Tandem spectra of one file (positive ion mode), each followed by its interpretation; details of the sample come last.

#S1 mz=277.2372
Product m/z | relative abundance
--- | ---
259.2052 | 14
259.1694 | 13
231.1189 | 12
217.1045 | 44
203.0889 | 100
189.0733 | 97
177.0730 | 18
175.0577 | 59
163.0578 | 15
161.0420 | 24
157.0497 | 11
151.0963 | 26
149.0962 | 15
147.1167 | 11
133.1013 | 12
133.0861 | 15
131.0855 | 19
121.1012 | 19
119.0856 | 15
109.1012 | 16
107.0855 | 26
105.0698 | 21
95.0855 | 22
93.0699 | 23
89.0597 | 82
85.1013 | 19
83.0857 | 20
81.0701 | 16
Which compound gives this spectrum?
C15H33O4+; most likely C15H32O4 as [M+H]+. No structure assigned. tR 10.1 min.

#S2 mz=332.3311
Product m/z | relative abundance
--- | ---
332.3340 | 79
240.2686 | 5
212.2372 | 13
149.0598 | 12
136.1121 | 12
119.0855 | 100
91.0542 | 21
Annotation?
Ranked ion formulas (unconfirmed): C23H42N+, score 0.75. If C23H42N+: fragments: 240.2686 C16H34N+, 212.2372 C14H30N+, 136.1121 C9H14N+, 119.0855 C9H11+, 91.0542 C7H7+. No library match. tR 10.1 min.

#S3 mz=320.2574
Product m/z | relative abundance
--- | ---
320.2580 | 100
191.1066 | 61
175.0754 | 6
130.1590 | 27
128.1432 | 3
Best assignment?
Tentative composition C20H34NO2+. This scan alone may not settle the call. tR 10.2 min.
Fragment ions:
128.1432 C8H18N+ loss of C12H16O2
130.1590 C8H20N+ loss of C12H14O2
175.0754 C11H11O2+ loss of C9H23N
191.1066 C12H15O2+ loss of C8H19N
320.2580 C20H34NO2+ precursor

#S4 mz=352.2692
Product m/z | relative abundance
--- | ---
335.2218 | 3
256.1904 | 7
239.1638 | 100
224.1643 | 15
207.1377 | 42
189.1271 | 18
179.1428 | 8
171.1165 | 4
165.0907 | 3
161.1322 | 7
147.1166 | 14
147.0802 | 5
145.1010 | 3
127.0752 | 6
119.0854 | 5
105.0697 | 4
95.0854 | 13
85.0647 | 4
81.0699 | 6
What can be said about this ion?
Tentative composition C17H38NO6+. Another ion of the same compound would help confirm this. tR 10.0 min.
Fragment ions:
81.0699 C6H9+
95.0854 C7H11+
105.0697 C8H9+
119.0854 C9H11+
127.0752 C7H11O2+
147.0802 C10H11O+
147.1166 C11H15+
161.1322 C12H17+ loss of C5H21NO6
171.1165 C13H15+ loss of C4H23NO6
179.1428 C12H19O+ loss of C5H19NO5
189.1271 C13H17O+ loss of C4H21NO5
239.1638 C14H23O3+ loss of C3H15NO3
256.1904 C14H26NO3+ loss of C3H12O3

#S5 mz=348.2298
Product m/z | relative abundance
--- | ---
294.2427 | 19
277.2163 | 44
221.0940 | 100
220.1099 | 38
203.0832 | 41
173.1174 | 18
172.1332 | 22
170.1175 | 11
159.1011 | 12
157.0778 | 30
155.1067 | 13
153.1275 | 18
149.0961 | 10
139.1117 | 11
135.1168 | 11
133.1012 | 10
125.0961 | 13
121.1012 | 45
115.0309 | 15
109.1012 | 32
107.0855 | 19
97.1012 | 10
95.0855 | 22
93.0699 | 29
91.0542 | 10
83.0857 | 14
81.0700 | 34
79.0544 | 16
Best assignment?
By mass alone: 173.1174 C9H17O3+, 172.1332 C9H18NO2+, 170.1175 C9H16NO2+, 155.1067 C9H15O2+, 153.1275 C10H17O+, 149.0961 C10H13O+, 139.1117 C9H15O+, 135.1168 C10H15+, 133.1012 C10H13+, 125.0961 C8H13O+, 121.1012 C9H13+, 109.1012 C8H13+, 107.0855 C8H11+, 97.1012 C7H13+, 95.0855 C7H11+, 93.0699 C7H9+, 91.0542 C7H7+, 83.0857 C6H11+, 81.0700 C6H9+, 79.0544 C6H7+. Ranked ion formulas (unconfirmed): C17H35NO4P+, score 0.11. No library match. tR 10.1 min.

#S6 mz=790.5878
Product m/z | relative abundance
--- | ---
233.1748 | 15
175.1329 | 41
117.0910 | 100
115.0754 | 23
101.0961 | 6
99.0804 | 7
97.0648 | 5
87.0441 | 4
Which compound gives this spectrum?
Likely CC(O)COC(C)COC(C)COC(C)COC(C)COC(C)COC(C)COC(C)COC(C)COC(C)COC(C)COC(C)COC(C)CO (C39H80O14, [M+NH4]+). Class: Organooxygen compounds. tR 10.2 min.
Fragment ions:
97.0648 C6H9O+
99.0804 C6H11O+
101.0961 C6H13O+
115.0754 C6H11O2+
117.0910 C6H13O2+
175.1329 C9H19O3+
233.1748 C12H25O4+
Possible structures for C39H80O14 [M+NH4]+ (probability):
CC(O)COC(C)COC(C)COC(C)COC(C)COC(C)COC(C)COC(C)COC(C)COC(C)COC(C)COC(C)COC(C)CO (0.76)
not listed (0.24)

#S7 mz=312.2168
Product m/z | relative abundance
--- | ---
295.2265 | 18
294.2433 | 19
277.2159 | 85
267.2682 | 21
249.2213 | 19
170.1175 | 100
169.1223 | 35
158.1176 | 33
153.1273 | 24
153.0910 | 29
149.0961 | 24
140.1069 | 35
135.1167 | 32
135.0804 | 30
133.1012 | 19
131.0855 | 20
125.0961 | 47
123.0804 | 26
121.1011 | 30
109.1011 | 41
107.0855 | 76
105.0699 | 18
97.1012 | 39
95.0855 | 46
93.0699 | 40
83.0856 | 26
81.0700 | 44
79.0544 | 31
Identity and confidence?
Tentative composition C17H30NO4+. tR 10.1 min.
Fragment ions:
79.0544 C6H7+
81.0700 C6H9+
83.0856 C6H11+
93.0699 C7H9+
95.0855 C7H11+
97.1012 C7H13+
105.0699 C8H9+
107.0855 C8H11+
109.1011 C8H13+
121.1011 C9H13+ loss of C8H17NO4
123.0804 C8H11O+ loss of C9H19NO3
125.0961 C8H13O+ loss of C9H17NO3
131.0855 C10H11+ loss of C7H19NO4
133.1012 C10H13+ loss of C7H17NO4
135.0804 C9H11O+ loss of C8H19NO3
135.1167 C10H15+ loss of C7H15NO4
149.0961 C10H13O+ loss of C7H17NO3
153.0910 C9H13O2+ loss of C8H17NO2
153.1273 C10H17O+ loss of C7H13NO3
158.1176 C8H16NO2+ loss of C9H14O2
169.1223 C10H17O2+ loss of C7H13NO2
170.1175 C9H16NO2+ loss of C8H14O2

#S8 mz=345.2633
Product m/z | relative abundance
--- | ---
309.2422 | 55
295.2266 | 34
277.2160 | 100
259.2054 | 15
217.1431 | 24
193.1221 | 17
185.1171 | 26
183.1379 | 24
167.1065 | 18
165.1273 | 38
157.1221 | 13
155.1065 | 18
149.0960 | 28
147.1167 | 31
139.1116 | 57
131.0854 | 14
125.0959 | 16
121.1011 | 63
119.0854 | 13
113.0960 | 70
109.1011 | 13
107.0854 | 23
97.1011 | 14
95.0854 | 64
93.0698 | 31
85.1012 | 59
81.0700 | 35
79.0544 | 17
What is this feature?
A weak lead: FA 18:1;O3 methyl ester, C19H36O5, [M+H]+. tR 10.2 min.
Fragment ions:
79.0544 C6H7+
81.0700 C6H9+
85.1012 C6H13+
93.0698 C7H9+
95.0854 C7H11+
97.1011 C7H13+
107.0854 C8H11+
109.1011 C8H13+
113.0960 C7H13O+
119.0854 C9H11+
121.1011 C9H13+
125.0959 C8H13O+
131.0854 C10H11+
139.1116 C9H15O+
147.1167 C11H15+ loss of C8H22O5
149.0960 C10H13O+ loss of C9H24O4
155.1065 C9H15O2+ loss of C10H22O3
157.1221 C9H17O2+ loss of C10H20O3
165.1273 C11H17O+ loss of C8H20O4
167.1065 C10H15O2+ loss of C9H22O3
183.1379 C11H19O2+ loss of C8H18O3
185.1171 C10H17O3+ loss of C9H20O2
217.1431 C11H21O4+ loss of C8H16O
259.2054 C18H27O+ loss of CH10O4
277.2160 C18H29O2+ loss of CH8O3
295.2266 C18H31O3+ loss of CH6O2
309.2422 C19H33O3+ loss of 2 H2O

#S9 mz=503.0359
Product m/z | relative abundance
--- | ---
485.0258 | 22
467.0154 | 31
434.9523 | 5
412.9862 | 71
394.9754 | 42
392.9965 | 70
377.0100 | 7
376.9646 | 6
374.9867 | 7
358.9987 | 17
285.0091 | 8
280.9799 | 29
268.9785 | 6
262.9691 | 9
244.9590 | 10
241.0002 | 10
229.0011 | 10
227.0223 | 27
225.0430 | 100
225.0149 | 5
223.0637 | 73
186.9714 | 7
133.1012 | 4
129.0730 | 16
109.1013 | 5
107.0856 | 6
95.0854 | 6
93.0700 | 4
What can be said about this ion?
Neutral losses: H2O to 485.0258, 2 H2O to 467.0154. By mass alone: 107.0856 C8H11+, 95.0854 C7H11+. Formula: undetermined. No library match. tR 10.2 min.

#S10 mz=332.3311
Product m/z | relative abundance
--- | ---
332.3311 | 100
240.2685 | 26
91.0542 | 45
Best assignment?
Benzyl-dimethyl-tetradecylammonium, CCCCCCCCCCCCCC[N+](C)(C)Cc1ccccc1 or a close isomer (C23H42N, [M]+). Class: Benzene and substituted derivatives. tR 10.1 min.
Fragment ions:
91.0542 C7H7+
240.2685 C16H34N+ loss of C7H8
332.3311 C23H42N+ precursor
Possible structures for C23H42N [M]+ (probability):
Benzyl-dimethyl-tetradecylammonium, CCCCCCCCCCCCCC[N+](C)(C)Cc1ccccc1 (0.97)
not listed (0.03)

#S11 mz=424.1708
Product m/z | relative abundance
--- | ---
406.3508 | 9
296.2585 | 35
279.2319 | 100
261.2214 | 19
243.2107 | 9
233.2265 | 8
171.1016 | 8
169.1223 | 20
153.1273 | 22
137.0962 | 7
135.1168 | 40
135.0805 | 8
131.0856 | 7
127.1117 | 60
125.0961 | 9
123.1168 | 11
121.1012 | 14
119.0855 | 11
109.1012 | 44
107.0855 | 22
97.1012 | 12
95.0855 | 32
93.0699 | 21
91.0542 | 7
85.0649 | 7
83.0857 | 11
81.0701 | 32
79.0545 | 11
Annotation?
By mass alone: 171.1016 C9H15O3+, 169.1223 C10H17O2+, 153.1273 C10H17O+, 137.0962 C9H13O+, 135.1168 C10H15+, 135.0805 C9H11O+, 131.0856 C10H11+, 127.1117 C8H15O+, 125.0961 C8H13O+, 123.1168 C9H15+, 121.1012 C9H13+, 119.0855 C9H11+, 109.1012 C8H13+, 107.0855 C8H11+, 97.1012 C7H13+, 95.0855 C7H11+, 93.0699 C7H9+, 91.0542 C7H7+, 85.0649 C5H9O+, 83.0857 C6H11+, 81.0701 C6H9+, 79.0545 C6H7+. Formula: undetermined. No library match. tR 10.1 min.

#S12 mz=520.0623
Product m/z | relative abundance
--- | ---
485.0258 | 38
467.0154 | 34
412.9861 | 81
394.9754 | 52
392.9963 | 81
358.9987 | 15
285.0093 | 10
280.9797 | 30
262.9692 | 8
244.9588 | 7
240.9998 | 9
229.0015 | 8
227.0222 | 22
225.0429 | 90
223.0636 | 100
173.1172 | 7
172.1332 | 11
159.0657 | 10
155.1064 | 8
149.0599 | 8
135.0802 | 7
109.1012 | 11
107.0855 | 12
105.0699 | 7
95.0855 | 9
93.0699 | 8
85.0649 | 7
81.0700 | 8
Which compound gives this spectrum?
Neutral losses: H2O + NH3 to 485.0258. By mass alone: 173.1172 C9H17O3+, 172.1332 C9H18NO2+, 155.1064 C9H15O2+, 135.0802 C9H11O+, 109.1012 C8H13+, 107.0855 C8H11+, 105.0699 C8H9+, 95.0855 C7H11+, 93.0699 C7H9+, 85.0649 C5H9O+, 81.0700 C6H9+. Formula: undetermined. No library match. tR 10.2 min.

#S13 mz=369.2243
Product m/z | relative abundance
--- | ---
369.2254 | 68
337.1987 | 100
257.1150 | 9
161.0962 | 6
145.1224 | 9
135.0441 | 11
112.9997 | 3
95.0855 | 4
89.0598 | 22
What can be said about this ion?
C18H34NaO6+; most likely C18H34O6 as [M+Na]+. No structure assigned. tR 10.0 min.
Fragment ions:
89.0598 C4H9O2+
135.0441 C8H7O2+
145.1224 C8H17O2+
161.0962 C11H13O+
337.1987 C17H30NaO5+ loss of CH4O
369.2254 C18H34NaO6+ precursor

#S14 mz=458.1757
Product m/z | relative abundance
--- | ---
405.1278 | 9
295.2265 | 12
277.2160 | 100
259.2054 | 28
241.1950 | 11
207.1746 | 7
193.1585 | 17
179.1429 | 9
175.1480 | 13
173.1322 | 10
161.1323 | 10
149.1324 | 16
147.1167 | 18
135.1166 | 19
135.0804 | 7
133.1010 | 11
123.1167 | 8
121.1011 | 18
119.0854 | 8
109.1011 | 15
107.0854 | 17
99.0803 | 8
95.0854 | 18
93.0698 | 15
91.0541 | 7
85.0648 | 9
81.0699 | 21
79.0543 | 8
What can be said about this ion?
By mass alone: 173.1322 C13H17+, 161.1323 C12H17+, 149.1324 C11H17+, 147.1167 C11H15+, 135.1166 C10H15+, 135.0804 C9H11O+, 133.1010 C10H13+, 123.1167 C9H15+, 121.1011 C9H13+, 119.0854 C9H11+, 109.1011 C8H13+, 107.0854 C8H11+, 99.0803 C6H11O+, 95.0854 C7H11+, 93.0698 C7H9+, 91.0541 C7H7+, 85.0648 C5H9O+, 81.0699 C6H9+, 79.0543 C6H7+. Ranked ion formulas (unconfirmed): C21H33NO6PS+, score 0.08. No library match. tR 10.0 min.

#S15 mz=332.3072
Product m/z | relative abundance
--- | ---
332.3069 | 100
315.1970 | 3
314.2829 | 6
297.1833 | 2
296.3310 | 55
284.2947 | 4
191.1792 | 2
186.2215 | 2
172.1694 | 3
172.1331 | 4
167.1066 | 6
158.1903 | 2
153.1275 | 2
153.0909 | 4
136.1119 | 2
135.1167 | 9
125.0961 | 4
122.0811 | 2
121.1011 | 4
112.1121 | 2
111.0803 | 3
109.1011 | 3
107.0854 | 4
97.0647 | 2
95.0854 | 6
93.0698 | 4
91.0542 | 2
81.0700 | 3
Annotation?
Neutral losses: HCl to 296.3310. By mass alone: 135.1167 C10H15+, 125.0961 C8H13O+, 121.1011 C9H13+, 111.0803 C7H11O+, 109.1011 C8H13+, 107.0854 C8H11+, 95.0854 C7H11+, 93.0698 C7H9+, 81.0700 C6H9+. Formula: undetermined. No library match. tR 9.9 min.

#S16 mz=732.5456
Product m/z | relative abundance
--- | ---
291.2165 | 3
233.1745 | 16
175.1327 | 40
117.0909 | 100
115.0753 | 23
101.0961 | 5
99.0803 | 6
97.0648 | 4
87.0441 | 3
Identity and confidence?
Likely PPG (12), CC(O)COC(C)COC(C)COC(C)COC(C)COC(C)COC(C)COC(C)COC(C)COC(C)COC(C)COC(C)CO (C36H74O13, [M+NH4]+). Class: Organooxygen compounds. tR 10.0 min.
Fragment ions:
99.0803 C6H11O+
101.0961 C6H13O+
115.0753 C6H11O2+
117.0909 C6H13O2+
175.1327 C9H19O3+
233.1745 C12H25O4+
Possible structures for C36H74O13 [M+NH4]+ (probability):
PPG (12), CC(O)COC(C)COC(C)COC(C)COC(C)COC(C)COC(C)COC(C)COC(C)COC(C)COC(C)COC(C)CO (0.89)
not listed (0.11)

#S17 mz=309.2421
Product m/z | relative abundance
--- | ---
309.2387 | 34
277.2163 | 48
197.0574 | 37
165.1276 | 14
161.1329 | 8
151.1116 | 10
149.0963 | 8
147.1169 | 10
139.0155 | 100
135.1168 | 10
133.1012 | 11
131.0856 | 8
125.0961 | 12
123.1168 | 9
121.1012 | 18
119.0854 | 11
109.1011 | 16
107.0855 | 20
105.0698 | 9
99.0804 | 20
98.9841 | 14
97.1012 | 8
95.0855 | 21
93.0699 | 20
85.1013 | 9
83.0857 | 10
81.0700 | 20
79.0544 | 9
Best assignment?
Ion formula C19H33O3+; adduct and structure open. tR 10.2 min.
Fragment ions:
79.0544 C6H7+
81.0700 C6H9+
83.0857 C6H11+
85.1013 C6H13+
93.0699 C7H9+
95.0855 C7H11+
97.1012 C7H13+
99.0804 C6H11O+
105.0698 C8H9+
107.0855 C8H11+
109.1011 C8H13+
119.0854 C9H11+ loss of C10H22O3
121.1012 C9H13+ loss of C10H20O3
123.1168 C9H15+ loss of C10H18O3
125.0961 C8H13O+ loss of C11H20O2
131.0856 C10H11+ loss of C9H22O3
133.1012 C10H13+ loss of C9H20O3
135.1168 C10H15+ loss of C9H18O3
147.1169 C11H15+ loss of C8H18O3
149.0963 C10H13O+ loss of C9H20O2
151.1116 C10H15O+ loss of C9H18O2
161.1329 C12H17+ loss of C7H16O3
165.1276 C11H17O+ loss of C8H16O2
277.2163 C18H29O2+ loss of CH4O

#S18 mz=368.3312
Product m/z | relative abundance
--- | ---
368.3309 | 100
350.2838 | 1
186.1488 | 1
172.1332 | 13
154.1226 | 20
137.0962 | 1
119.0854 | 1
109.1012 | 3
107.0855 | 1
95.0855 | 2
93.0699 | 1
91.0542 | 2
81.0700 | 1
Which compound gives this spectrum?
By mass alone: 154.1226 C9H16NO+, 109.1012 C8H13+, 95.0855 C7H11+, 91.0542 C7H7+, 81.0700 C6H9+. Formula: undetermined. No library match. tR 10.0 min.

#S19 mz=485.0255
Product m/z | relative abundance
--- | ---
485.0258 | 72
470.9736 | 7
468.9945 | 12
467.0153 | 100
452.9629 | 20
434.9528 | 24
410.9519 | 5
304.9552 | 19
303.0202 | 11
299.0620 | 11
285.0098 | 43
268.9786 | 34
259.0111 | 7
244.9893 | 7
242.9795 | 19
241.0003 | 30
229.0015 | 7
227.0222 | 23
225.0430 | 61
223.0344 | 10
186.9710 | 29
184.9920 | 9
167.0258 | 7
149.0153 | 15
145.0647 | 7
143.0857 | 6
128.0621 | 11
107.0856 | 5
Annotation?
Neutral losses: H2O to 467.0153. By mass alone: 143.0857 C11H11+, 107.0856 C8H11+. Formula: undetermined. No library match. tR 10.1 min.

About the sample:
Source given for the study: environmental samples
MS platform: Q Exactive
Study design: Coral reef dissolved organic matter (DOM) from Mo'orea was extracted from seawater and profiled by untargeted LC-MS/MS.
Method: Q Exactive LC-MS/MS, PPL extract
Material: seawater DOM (PPL extract)
Setting: coral reef, Mo'orea
Study: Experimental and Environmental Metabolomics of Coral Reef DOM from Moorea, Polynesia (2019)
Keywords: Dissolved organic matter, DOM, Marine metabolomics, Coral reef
